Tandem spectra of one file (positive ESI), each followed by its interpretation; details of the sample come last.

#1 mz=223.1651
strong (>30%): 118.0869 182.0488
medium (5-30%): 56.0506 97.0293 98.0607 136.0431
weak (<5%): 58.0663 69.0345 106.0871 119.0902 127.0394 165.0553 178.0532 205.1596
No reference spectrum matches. No formula scored well. Small ions: 118.0869 C5H12NO2+. Eluted at 6.4 min.

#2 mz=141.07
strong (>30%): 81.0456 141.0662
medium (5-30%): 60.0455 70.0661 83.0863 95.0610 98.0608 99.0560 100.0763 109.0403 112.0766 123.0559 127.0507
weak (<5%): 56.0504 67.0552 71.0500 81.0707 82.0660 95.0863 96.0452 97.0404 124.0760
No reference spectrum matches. No formula scored well. Eluted at 2.4 min.

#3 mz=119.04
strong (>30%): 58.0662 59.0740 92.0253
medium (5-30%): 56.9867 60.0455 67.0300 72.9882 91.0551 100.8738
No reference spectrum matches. No formula scored well. Small ions: 60.0455 C2H6NO+, 58.0662 C3H8N+. Eluted at 4.6 min.

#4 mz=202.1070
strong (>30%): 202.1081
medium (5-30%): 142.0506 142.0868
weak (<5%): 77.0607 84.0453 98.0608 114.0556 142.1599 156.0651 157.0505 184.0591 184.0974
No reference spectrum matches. No formula scored well. Small ions: 142.0506 C6H8NO3+, 114.0556 C5H8NO2+, 98.0608 C5H8NO+, 84.0453 C4H6NO+, 77.0607 C3H9O2+. Eluted at 3.9 min.

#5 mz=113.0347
strong (>30%): 113.0353
medium (5-30%): 69.0458 70.0298 95.0612 96.0089
weak (<5%): 57.0710 58.0300 69.0708 79.0554 84.0455 86.0611 94.0405 95.0250 96.0817 105.8998
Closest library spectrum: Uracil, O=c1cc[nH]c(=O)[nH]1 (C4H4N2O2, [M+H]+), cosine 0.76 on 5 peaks; too weak to name it. No formula scored well. Small ions: 96.0089 C4H2NO2+, 70.0298 C3H4NO+, 69.0458 C3H5N2+. Eluted at 3.0 min.

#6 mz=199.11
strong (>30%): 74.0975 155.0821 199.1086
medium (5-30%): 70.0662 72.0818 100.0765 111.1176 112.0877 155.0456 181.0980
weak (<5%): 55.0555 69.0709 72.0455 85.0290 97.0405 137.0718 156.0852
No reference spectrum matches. No formula scored well. Small ions: 155.0456 C6H7N2O3+, 137.0718 C7H9N2O+, 111.1176 C8H15+, 100.0765 C5H10NO+, 97.0405 C4H5N2O+, 74.0975 C4H12N+, 72.0818 C4H10N+, 70.0662 C4H8N+, 69.0709 C5H9+. Eluted at 6.7 min.

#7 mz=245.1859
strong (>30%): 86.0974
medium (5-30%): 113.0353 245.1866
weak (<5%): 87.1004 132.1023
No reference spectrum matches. No formula scored well. Small ions: 86.0974 C5H12N+. Eluted at 4.8 min.

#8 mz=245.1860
strong (>30%): 86.0974
medium (5-30%): 245.1871
weak (<5%): 87.1007 132.1026 199.1815
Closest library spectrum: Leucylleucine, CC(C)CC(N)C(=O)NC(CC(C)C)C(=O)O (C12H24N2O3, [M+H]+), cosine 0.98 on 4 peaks; too weak to name it. No formula scored well. Small ions: 86.0974 C5H12N+. Eluted at 4.3 min.

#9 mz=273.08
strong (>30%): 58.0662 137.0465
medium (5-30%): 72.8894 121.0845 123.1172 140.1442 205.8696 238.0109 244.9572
Possibly a dimer of the ion at 137.0465. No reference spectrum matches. No formula scored well. Small ions: 123.1172 C9H15+, 58.0662 C3H8N+. Eluted at 5.2 min.

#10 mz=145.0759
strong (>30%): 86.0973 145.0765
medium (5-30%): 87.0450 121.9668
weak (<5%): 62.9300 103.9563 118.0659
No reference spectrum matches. No formula scored well. Small ions: 118.0659 C8H8N+, 87.0450 C4H7O2+. Eluted at 2.2 min.

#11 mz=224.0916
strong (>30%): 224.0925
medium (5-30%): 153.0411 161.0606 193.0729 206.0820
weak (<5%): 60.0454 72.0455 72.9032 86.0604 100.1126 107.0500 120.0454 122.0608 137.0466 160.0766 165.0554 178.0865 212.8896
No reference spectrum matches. No formula scored well. Small ions: 122.0608 C7H8NO+, 107.0500 C7H7O+, 100.1126 C6H14N+, 86.0604 C4H8NO+, 72.0455 C3H6NO+, 60.0454 C2H6NO+. Eluted at 2.9 min.

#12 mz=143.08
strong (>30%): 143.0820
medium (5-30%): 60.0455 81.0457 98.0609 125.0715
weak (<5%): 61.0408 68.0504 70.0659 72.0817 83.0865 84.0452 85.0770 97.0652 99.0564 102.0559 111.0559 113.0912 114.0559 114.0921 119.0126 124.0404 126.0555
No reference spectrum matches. No formula scored well. Small ions: 99.0564 C4H7N2O+, 72.0817 C4H10N+, 60.0455 C2H6NO+. Eluted at 4.0 min.

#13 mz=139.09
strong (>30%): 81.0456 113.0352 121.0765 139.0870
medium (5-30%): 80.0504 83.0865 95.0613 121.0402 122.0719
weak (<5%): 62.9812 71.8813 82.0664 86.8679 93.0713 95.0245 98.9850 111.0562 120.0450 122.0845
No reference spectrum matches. No formula scored well. Eluted at 3.4 min.

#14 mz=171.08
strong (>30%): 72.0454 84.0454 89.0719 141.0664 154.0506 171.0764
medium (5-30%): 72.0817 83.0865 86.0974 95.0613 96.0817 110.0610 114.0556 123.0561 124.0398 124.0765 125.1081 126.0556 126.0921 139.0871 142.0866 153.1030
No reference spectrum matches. No formula scored well. Small ions: 96.0817 C6H10N+, 83.0865 C6H11+. Eluted at 6.8 min.

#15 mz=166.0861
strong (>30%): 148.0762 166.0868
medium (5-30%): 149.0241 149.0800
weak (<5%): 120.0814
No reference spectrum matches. No formula scored well. Eluted at 1.8 min.

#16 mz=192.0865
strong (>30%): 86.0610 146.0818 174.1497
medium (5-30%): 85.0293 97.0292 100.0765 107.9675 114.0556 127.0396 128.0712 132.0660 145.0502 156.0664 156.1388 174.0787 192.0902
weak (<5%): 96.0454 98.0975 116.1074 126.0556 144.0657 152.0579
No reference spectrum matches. No formula scored well. Small ions: 146.0818 C6H12NO3+, 132.0660 C5H10NO3+, 114.0556 C5H8NO2+, 100.0765 C5H10NO+, 86.0610 C4H8NO+, 85.0293 C4H5O2+. Eluted at 5.6 min.

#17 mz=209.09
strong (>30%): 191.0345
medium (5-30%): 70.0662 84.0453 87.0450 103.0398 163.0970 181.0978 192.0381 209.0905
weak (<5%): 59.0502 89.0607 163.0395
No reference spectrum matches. No formula scored well. Small ions: 103.0398 C4H7O3+, 87.0450 C4H7O2+, 84.0453 C4H6NO+, 70.0662 C4H8N+. Eluted at 6.6 min.

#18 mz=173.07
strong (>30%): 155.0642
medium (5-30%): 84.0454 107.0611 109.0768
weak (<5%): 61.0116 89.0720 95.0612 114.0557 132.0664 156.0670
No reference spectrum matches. No formula scored well. Small ions: 109.0768 C6H9N2+, 107.0611 C6H7N2+, 84.0454 C4H6NO+. Eluted at 3.1 min.

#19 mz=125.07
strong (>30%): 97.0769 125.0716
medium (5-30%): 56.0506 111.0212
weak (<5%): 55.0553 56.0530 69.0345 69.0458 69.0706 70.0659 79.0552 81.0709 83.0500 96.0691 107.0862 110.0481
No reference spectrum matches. No formula scored well. Small ions: 97.0769 C5H9N2+, 83.0500 C5H7O+, 81.0709 C6H9+, 79.0552 C6H7+, 69.0458 C3H5N2+, 56.0506 C3H6N+. Eluted at 2.1 min.

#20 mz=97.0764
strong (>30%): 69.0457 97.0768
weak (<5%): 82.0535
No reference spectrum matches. No formula scored well. Small ions: 69.0457 C3H5N2+. Eluted at 2.2 min.

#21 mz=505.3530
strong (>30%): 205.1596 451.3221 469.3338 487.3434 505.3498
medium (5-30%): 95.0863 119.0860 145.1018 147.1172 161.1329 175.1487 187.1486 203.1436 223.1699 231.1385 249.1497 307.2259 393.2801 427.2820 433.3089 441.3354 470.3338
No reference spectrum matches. No formula scored well. Small ions: 161.1329 C12H17+, 147.1172 C11H15+, 145.1018 C11H13+, 119.0860 C9H11+, 95.0863 C7H11+. Eluted at 2.4 min.

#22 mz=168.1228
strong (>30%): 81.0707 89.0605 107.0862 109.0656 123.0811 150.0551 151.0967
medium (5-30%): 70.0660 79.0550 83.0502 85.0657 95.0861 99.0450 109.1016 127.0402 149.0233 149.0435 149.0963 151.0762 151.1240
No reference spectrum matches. No formula scored well. Eluted at 2.2 min.

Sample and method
Acquired on: Q Exactive
Preparation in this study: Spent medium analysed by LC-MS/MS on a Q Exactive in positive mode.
Run details: method: Q Exactive, positive mode, LC-MS/MS; material: spent medium; treatment: no bacteria (control); run type: medium control
Data set: Avena isolates exudates uptake
Accession: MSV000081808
